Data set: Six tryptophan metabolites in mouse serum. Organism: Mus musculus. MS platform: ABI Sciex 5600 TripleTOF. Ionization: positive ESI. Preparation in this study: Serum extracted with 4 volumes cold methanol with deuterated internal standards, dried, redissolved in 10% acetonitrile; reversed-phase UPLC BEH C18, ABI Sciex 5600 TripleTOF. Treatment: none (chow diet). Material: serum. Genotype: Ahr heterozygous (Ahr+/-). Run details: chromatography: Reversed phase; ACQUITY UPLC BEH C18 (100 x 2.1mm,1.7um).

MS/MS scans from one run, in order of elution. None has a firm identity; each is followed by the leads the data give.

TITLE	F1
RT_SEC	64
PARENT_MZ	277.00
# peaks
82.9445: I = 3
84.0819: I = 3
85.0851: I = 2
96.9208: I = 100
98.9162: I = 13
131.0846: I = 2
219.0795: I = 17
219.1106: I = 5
Reads as inorganic or metal-containing ion.

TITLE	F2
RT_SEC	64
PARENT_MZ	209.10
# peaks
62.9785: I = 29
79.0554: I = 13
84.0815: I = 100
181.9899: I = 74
Reads as inorganic or metal-containing ion. This scan alone may not settle the call.

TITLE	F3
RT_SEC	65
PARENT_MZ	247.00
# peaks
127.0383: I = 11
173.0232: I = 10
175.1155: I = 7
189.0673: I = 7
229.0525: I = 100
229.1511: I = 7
Reads as inorganic or metal-containing ion. This scan alone may not settle the call.

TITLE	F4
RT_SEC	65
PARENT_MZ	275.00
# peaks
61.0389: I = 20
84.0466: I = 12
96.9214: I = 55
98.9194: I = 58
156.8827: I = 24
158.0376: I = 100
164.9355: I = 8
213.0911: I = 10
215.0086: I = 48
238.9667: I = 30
Reads as inorganic or metal-containing ion.

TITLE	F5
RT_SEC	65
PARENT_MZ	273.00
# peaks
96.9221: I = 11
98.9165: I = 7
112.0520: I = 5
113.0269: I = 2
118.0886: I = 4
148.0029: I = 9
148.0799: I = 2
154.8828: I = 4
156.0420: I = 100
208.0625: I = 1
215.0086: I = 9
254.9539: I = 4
Reads as inorganic or metal-containing ion. This scan alone may not settle the call.

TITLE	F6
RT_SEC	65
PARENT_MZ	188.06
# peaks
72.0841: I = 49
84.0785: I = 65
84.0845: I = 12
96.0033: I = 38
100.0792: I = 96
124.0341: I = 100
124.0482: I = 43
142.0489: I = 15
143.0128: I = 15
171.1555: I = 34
Reads as inorganic or metal-containing ion. This scan alone may not settle the call.

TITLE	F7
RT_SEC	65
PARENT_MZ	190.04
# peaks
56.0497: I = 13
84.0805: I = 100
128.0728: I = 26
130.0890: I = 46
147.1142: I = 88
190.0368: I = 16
Reads as inorganic or metal-containing ion. This scan alone may not settle the call.

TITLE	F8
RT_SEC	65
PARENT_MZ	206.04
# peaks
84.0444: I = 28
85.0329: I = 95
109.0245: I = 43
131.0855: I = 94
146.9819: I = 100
Reads as inorganic or metal-containing ion. This scan alone may not settle the call.
